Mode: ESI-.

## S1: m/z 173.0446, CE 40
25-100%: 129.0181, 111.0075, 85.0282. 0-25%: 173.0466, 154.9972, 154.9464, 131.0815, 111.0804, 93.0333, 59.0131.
Ion formula probably C7H9O5-. Estimated probability 0.85. The spectrum may be mixed. Elutes at 106 s.
Annotated peaks: 59.0131 C2H3O2-; 85.0282 C4H5O2- loss of C3H4O3; 93.0333 C6H5O- loss of CH4O4; 111.0075 C5H3O3- loss of C2H6O2; 129.0181 C5H5O4- loss of C2H4O

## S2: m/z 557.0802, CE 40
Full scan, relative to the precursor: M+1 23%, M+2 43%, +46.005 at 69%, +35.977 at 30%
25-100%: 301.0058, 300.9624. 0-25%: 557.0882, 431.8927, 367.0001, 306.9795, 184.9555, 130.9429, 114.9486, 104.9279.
Reads as inorganic or metal-containing ion. This scan alone may not settle the call. Estimated probability 0.78. Elutes at 106 s.

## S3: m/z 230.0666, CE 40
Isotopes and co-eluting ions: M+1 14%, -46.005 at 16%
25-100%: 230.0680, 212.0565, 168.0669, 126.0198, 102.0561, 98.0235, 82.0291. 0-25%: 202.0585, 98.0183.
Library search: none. No formula scored well. Neutral losses: C5H8O4 to 98.0235. Elutes at 108 s.

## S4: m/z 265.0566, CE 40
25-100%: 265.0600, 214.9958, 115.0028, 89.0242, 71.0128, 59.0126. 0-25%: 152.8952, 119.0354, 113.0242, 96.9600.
Ion formula probably C9H13O9-. Class: Carboxylic acids and derivatives. Another ion of the same compound would help confirm this. Estimated probability 0.88. The spectrum may be mixed. Elutes at 109 s.
Annotated peaks: 59.0126 C2H3O2-; 71.0128 C3H3O2-; 89.0242 C3H5O3-; 113.0242 C5H5O3-; 115.0028 C4H3O4-

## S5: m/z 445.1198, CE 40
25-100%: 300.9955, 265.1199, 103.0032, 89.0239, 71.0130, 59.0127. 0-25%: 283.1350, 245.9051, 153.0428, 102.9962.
Ion formula probably C15H25O15-. The spectrum may be mixed. Elutes at 110 s.

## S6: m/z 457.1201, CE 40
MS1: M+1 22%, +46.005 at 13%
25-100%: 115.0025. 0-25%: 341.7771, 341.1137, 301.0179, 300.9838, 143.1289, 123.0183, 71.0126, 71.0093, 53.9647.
Ion formula C16H25O15-; adduct and structure open. This scan alone may not settle the call. Estimated probability 0.95. Elutes at 110 s.
Annotated peaks: 71.0126 C3H3O2-; 115.0025 C4H3O4-

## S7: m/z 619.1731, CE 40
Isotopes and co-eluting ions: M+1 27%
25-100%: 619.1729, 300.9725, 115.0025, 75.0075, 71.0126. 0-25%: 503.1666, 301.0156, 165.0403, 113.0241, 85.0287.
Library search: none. No formula scored well. Elutes at 111 s.

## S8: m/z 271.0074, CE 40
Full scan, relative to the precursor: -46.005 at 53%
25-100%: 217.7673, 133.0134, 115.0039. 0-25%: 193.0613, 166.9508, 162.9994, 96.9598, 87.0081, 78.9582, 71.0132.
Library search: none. No formula scored well. Elutes at 112 s.

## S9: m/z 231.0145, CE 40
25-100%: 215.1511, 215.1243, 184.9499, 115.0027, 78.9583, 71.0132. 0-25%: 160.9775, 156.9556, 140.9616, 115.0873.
Possibly a dimer of the ion at 115.0027. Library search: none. No formula scored well. The spectrum may be mixed. Elutes at 112 s.

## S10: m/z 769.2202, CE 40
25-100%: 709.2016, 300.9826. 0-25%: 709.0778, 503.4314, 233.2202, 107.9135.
Ion formula probably C34H41O20-. Estimated probability 0.87. The spectrum may be mixed. Elutes at 112 s.

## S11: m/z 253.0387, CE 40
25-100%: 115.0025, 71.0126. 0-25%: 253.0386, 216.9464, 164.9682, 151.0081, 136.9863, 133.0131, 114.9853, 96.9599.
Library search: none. Ranked ion formulas (unconfirmed): C8H13O7S- (score 0.84, explains 46%). If right, neutral C8H14O7S, [M-H]-. If C8H13O7S-: main product ions: 133.0131 C4H5O5-, 115.0025 C4H3O4-, 114.9853 C4H3O2S-, 96.9599 HO4S-, 71.0126 C3H3O2-. The spectrum may be mixed. Elutes at 114 s.

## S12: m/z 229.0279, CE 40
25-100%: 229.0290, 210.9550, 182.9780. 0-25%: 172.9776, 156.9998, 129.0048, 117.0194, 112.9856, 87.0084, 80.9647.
Probably not a sample metabolite as such: magnesium adduct ion, MgC12H10OCl-. Estimated probability 0.51. The spectrum may be mixed. Elutes at 115 s.

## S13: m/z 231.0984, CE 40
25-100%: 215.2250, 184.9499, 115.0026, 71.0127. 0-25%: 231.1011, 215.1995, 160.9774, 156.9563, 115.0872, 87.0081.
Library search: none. No formula scored well. The spectrum may be mixed. Elutes at 116 s.

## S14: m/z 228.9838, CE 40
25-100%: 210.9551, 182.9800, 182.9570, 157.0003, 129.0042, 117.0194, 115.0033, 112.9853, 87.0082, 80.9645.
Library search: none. No formula scored well. The spectrum may be mixed. Elutes at 116 s.

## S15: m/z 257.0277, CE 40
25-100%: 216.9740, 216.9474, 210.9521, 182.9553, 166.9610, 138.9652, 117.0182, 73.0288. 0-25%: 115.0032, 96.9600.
Reads as inorganic or metal-containing ion. Estimated probability 0.80. The spectrum may be mixed. Elutes at 116 s.

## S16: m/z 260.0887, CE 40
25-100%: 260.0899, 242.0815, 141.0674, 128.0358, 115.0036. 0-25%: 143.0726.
Likely formula C9H15N3O6 ([M-H]-, ion C9H14N3O6-). Elutes at 116 s.

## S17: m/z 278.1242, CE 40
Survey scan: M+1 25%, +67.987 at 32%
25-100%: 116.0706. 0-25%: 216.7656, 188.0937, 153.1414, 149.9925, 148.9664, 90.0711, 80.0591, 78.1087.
Ion formula probably C11H20NO7-. Estimated probability 0.52. Elutes at 117 s.
Annotated peaks: 116.0706 C5H10NO2-
Structure candidates for C11H21NO7 [M-H]-, most likely first: CC(C)C(NCC(=O)C(O)C(O)C(O)CO)C(=O)O 20%; Fructosyl valine, CC(C)C(NC1(CO)OC(CO)C(O)C1O)C(=O)O 4%; N-(1-Deoxy-1-fructosyl)valine, CC(C)C(NCC1(O)OC(CO)C(O)C1O)C(=O)O 4%; none of these 72%

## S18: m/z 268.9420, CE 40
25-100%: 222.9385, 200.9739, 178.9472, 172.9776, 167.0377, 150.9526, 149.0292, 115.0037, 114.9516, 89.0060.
Reads as inorganic or metal-containing ion. Estimated probability 0.80. The spectrum may be mixed. Elutes at 117 s.

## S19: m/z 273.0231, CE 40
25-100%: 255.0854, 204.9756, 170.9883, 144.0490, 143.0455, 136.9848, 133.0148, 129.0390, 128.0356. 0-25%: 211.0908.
Ion formula probably C8H10NaO9-. Another ion of the same compound would help confirm this. Much of the strong signal is not assigned to this ion. The spectrum may be mixed. Elutes at 117 s.

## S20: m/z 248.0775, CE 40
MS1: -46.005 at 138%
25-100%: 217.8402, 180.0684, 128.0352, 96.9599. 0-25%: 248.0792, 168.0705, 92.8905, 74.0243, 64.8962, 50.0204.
Ion formula probably C9H14NO7-. Another ion of the same compound would help confirm this. Much of the strong signal is not assigned to this ion. Elutes at 118 s.

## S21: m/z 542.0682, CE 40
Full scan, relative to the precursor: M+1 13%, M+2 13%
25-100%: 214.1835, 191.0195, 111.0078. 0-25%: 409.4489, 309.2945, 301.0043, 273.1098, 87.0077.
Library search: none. No formula scored well. Elutes at 118 s.

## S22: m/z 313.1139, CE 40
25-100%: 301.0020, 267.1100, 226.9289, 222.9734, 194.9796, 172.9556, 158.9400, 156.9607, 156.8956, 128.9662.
Ion formula C11H21O10-; adduct and structure open. Another ion of the same compound would help confirm this. Much of the strong signal is not assigned to this ion. The spectrum may be mixed. Elutes at 119 s.

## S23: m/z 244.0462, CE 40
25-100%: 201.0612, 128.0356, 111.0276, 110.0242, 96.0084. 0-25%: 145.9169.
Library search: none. No formula scored well. The spectrum may be mixed. Elutes at 119 s.

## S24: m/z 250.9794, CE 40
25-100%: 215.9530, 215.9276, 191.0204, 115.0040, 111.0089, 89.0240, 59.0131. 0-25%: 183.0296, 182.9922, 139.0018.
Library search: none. No formula scored well. The spectrum may be mixed. Elutes at 119 s.

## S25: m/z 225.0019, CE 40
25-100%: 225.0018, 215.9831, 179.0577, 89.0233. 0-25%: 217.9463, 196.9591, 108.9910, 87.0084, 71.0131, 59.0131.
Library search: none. No formula scored well. The spectrum may be mixed. Elutes at 121 s.

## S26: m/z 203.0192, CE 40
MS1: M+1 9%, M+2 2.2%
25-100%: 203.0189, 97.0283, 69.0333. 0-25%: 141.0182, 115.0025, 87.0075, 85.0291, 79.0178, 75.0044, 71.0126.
[M-H]- of C7H8O7; best candidate, uncertain: Daucic acid, O=C(O)C1=CC(O)C(O)C(C(=O)O)O1. Estimated probability 0.62. Elutes at 121 s.
Annotated peaks: 69.0333 C4H5O-; 71.0126 C3H3O2-; 79.0178 C5H3O-; 85.0291 C4H5O2-; 87.0075 C3H3O3-; 97.0283 C5H5O2-; 115.0025 C4H3O4- loss of C3H4O3; 141.0182 C6H5O4- loss of CH2O3; 203.0189 C7H7O7- precursor
Structure candidates for C7H8O7 [M-H]-, most likely first: Daucic acid, O=C(O)C1=CC(O)C(O)C(C(=O)O)O1 62%; O=C(O)CC(O)C1OC(=O)C(O)=C1O 4%; none of these 34%

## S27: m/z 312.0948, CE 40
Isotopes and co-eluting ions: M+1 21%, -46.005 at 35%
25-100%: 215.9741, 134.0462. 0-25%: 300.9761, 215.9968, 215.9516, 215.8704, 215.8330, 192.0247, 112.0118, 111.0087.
Ion formula probably C11H14N5O6-. Elutes at 121 s.

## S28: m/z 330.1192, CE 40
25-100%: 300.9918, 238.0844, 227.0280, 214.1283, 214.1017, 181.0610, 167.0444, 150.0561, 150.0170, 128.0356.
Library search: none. No formula scored well. The spectrum may be mixed. Elutes at 122 s.

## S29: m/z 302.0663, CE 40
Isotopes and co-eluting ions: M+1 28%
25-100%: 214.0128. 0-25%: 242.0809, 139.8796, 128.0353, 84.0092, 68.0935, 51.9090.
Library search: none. Ranked ion formulas (unconfirmed): C15H12NO6- (score 0.18, explains 51%). Elutes at 123 s.

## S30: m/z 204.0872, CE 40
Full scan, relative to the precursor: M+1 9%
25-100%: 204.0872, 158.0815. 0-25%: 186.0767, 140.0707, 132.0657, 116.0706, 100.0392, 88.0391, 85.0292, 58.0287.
Ion formula probably C8H14NO5-. Estimated probability 0.81. Elutes at 125 s.
Annotated peaks: 58.0287 C2H4NO-; 85.0292 C4H5O2-; 88.0391 C3H6NO2-; 100.0392 C4H6NO2-; 116.0706 C5H10NO2- loss of C3H4O3; 132.0657 C5H10NO3- loss of C3H4O2; 140.0707 C7H10NO2- loss of CH2O2 + H2O; 158.0815 C7H12NO3- loss of CH2O2; 186.0767 C8H12NO4- loss of H2O; 204.0872 C8H14NO5- precursor

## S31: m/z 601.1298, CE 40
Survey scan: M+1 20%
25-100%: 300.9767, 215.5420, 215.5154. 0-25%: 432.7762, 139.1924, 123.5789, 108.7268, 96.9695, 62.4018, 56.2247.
Reads as inorganic or metal-containing ion. This scan alone may not settle the call. Estimated probability 0.78. Elutes at 126 s.

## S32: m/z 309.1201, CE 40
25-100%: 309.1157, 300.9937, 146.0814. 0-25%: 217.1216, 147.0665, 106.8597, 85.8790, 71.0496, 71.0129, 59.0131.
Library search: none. No formula scored well. The spectrum may be mixed. Elutes at 127 s.

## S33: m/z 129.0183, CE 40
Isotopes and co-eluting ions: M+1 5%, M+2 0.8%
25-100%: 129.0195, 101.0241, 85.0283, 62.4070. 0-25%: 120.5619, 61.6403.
Likely formula C5H6O4 ([M-H]-, ion C5H5O4-). Estimated probability 0.80. Elutes at 127 s.
Annotated peaks: 85.0283 C4H5O2- loss of CO2; 101.0241 C4H5O3- loss of CO; 129.0195 C5H5O4- precursor

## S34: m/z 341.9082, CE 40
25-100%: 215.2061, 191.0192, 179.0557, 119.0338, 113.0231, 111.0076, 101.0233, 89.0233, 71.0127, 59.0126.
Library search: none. No formula scored well. The spectrum may be mixed. Elutes at 127 s.

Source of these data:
Organism or sample type: Triticum aestivum
Instrument: Thermo Q Exactive HF-X Orbitrap
Preparation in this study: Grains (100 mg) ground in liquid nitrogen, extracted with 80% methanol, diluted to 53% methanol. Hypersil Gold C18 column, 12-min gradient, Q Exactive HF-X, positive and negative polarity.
Method: negative polarity, C18
Extract: 80% methanol
Material: grain
Strain: Zhoumai 22
This injection: cultivar: ZM22
Title: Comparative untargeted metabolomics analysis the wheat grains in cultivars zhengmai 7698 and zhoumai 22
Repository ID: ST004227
